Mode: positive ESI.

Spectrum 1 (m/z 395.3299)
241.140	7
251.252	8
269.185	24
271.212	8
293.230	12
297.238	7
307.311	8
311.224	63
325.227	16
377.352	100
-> The ion is C28H43O+. This scan alone may not settle the call. Some main peaks are unassigned, so the spectrum may be mixed. RT = 12.0 min

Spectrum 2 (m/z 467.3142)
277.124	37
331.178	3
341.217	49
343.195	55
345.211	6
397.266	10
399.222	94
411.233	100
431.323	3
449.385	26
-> Tentative composition C30H43O4+. This scan alone may not settle the call. Some main peaks are unassigned, so the spectrum may be mixed. RT = 11.9 min

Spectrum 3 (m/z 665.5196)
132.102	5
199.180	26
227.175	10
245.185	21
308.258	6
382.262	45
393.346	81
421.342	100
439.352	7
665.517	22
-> Likely formula C37H68N4O6 ([M+H]+, ion C37H69N4O6+). Estimated probability 0.90. RT = 11.7 min.
Peaks: 665.517 C37H69N4O6+ (precursor) | 439.352 C25H47N2O4+ | 421.342 C25H45N2O3+ | 393.346 C24H45N2O2+ | 308.258 C19H34NO2+ | 245.185 C12H25N2O3+ | 227.175 C12H23N2O2+ | 199.180 C11H23N2O+ | 132.102 C6H14NO2+

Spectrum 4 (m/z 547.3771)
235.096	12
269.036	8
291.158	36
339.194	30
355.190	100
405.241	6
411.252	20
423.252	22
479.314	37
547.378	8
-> Tentative composition C36H51O4+. Another ion of the same compound would help confirm this. Estimated probability 0.56. RT = 11.8 min.
Peaks: 547.378 C36H51O4+ (precursor) | 479.314 C31H43O4+ | 423.252 C27H35O4+ | 411.252 C26H35O4+ | 405.241 C27H33O3+ | 355.190 C22H27O4+ | 339.194 C22H27O3+ | 291.158 C17H23O4+ | 235.096 C13H15O4+

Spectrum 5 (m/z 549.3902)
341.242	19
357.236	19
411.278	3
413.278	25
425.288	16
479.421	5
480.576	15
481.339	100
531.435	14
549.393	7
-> Tentative composition C36H53O4+. This scan alone may not settle the call. Some main peaks are unassigned, so the spectrum may be mixed. RT = 11.8 min

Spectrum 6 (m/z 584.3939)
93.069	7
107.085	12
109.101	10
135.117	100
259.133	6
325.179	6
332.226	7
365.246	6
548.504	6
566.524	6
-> Fragments with one fitting formula: 135.117 C10H15+, 109.101 C8H13+, 107.085 C8H11+, 93.069 C7H9+. Candidate ion formulas, none certain: C35H54NO6+ (score 0.47, explains 78%). RT = 11.7 min

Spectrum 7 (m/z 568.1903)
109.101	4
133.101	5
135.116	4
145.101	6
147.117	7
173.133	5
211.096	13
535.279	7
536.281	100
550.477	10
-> Reads as siloxane background ion. This scan alone may not settle the call. Estimated probability 0.93. RT = 11.7 min

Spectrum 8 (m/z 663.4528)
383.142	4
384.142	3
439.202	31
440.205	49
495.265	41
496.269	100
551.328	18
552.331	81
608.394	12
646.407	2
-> The ion is C42H64O4P+. RT = 12.0 min

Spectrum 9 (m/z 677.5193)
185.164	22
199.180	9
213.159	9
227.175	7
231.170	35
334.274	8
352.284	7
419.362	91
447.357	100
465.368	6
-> Candidate ion formulas, none certain: C38H69N4O6+ (score 0.20, explains 92%); C36H74N2O7P+ (score 0.12, explains 98%). RT = 11.7 min

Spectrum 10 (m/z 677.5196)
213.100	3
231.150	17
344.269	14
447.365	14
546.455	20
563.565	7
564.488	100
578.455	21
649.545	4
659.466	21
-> Candidate ion formulas, none certain: C36H74N2O7P+ (score 0.15, explains 68%). RT = 11.9 min

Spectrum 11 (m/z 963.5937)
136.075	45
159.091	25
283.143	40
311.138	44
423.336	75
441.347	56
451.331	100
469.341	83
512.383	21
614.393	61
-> Fragments with one fitting formula: 159.091 C10H11N2+, 136.075 C8H10NO+. Possible markers: 159.091 (tryptophan immonium), 136.075 (tyrosine immonium). RT = 11.7 min

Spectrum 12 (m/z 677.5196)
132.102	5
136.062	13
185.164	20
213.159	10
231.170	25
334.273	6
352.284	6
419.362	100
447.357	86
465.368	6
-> Fragments with one fitting formula: 136.062 C5H6N5+, 132.102 C6H14NO2+. Candidate ion formulas, none certain: C38H69N4O6+ (score 0.18, explains 92%). RT = 11.9 min

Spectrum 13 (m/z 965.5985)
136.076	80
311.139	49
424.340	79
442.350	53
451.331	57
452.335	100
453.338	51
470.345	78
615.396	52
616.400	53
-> Fragments with one fitting formula: 136.076 C8H10NO+. Possible markers: 136.076 (tyrosine immonium). RT = 11.6 min

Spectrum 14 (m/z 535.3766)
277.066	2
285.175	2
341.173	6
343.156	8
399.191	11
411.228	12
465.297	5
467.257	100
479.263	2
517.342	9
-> Tentative composition C35H51O4+. This scan alone may not settle the call. Some main peaks are unassigned, so the spectrum may be mixed. RT = 12.0 min

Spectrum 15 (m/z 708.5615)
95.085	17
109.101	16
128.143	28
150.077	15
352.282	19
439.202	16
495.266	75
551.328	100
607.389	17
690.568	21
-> Fragments with one fitting formula: 150.077 C6H8N5+, 128.143 C8H18N+, 109.101 C8H13+, 95.085 C7H11+. RT = 12.1 min

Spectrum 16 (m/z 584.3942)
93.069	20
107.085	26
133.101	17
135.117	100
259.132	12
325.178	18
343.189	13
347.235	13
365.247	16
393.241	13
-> Fragments with one fitting formula: 135.117 C10H15+, 133.101 C10H13+, 107.085 C8H11+, 93.069 C7H9+. Candidate ion formulas, none certain: C35H54NO6+ (score 0.28, explains 81%). RT = 12.0 min

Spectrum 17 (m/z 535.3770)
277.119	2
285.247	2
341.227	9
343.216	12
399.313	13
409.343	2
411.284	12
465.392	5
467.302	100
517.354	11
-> Tentative composition C35H51O4+. This scan alone may not settle the call. Some main peaks are unassigned, so the spectrum may be mixed. RT = 11.9 min

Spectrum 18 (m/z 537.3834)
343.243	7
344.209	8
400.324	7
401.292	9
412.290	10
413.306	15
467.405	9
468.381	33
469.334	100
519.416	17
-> Tentative composition C35H51O4+. What was isolated is the M+2 isotope of that ion. RT = 11.9 min

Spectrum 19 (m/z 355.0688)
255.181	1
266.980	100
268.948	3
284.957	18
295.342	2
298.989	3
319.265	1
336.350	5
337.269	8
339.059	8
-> Reads as siloxane background ion. This scan alone may not settle the call. Estimated probability 0.93. RT = 11.4 min

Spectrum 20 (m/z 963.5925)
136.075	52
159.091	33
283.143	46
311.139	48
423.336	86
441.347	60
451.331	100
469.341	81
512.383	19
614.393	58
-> Fragments with one fitting formula: 159.091 C10H11N2+, 136.075 C8H10NO+. Possible markers: 159.091 (tryptophan immonium), 136.075 (tyrosine immonium). RT = 11.5 min

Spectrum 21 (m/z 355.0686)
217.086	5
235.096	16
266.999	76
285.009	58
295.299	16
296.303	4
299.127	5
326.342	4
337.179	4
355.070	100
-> Reads as siloxane background ion. Estimated probability 0.95. RT = 11.6 min

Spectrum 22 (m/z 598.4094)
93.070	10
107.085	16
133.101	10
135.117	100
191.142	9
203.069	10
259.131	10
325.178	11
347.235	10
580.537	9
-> Fragments with one fitting formula: 135.117 C10H15+, 133.101 C10H13+, 107.085 C8H11+, 93.070 C7H9+. Candidate ion formulas, none certain: C36H56NO6+ (score 0.48, explains 87%). RT = 11.9 min

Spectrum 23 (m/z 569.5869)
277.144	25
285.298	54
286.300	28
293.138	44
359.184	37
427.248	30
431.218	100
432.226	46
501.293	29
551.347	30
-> Possibly a dimer of the ion at 285.298. RT = 11.8 min

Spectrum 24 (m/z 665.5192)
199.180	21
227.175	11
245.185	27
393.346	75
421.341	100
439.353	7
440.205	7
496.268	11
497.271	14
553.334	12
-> Likely formula C37H68N4O6 ([M+H]+, ion C37H69N4O6+). Estimated probability 0.88. RT = 11.9 min.
Peaks: 439.353 C25H47N2O4+ | 421.341 C25H45N2O3+ | 393.346 C24H45N2O2+ | 245.185 C12H25N2O3+ | 227.175 C12H23N2O2+ | 199.180 C11H23N2O+

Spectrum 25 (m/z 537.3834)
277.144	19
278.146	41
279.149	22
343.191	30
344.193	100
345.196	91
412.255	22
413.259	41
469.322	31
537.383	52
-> Neutral losses: C5H8 to 469.322. RT = 12.1 min

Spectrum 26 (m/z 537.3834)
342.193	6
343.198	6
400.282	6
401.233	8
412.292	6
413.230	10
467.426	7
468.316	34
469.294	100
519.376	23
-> Tentative composition C35H51O4+. What was isolated is the M+2 isotope of that ion. RT = 12.1 min

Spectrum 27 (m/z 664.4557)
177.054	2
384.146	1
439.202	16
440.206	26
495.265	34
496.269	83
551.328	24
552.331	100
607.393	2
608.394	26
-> Tentative composition C42H64O4P+. What was isolated is the M+1 isotope of that ion. RT = 11.9 min

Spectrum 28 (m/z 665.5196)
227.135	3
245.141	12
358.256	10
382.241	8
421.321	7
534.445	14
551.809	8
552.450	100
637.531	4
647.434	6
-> Likely formula C37H68N4O6 ([M+H]+, ion C37H69N4O6+). Class: Peptidomimetics. This scan alone may not settle the call. Estimated probability 0.84. RT = 11.7 min.
Peaks: 552.450 C35H58N3O2+ | 534.445 C28H60N3O6+ | 245.141 C15H19NO2+•

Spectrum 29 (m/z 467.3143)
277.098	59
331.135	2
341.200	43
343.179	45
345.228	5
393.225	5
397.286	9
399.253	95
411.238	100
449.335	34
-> Tentative composition C30H43O4+. This scan alone may not settle the call. Some main peaks are unassigned, so the spectrum may be mixed. RT = 12.1 min

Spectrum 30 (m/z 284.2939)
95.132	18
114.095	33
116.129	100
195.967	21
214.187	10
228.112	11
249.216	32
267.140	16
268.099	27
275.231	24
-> The ion is C18H38NO+. RT = 11.8 min

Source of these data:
Source given for the study: soil microbial community
MS platform: LTQ Orbitrap Velos Pro
Preparation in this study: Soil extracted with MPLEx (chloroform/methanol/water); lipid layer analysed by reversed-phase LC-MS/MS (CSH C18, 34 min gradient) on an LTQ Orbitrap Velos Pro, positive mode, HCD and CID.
Material: arid grassland soil
Time: 90 min after wet-up
Treatment: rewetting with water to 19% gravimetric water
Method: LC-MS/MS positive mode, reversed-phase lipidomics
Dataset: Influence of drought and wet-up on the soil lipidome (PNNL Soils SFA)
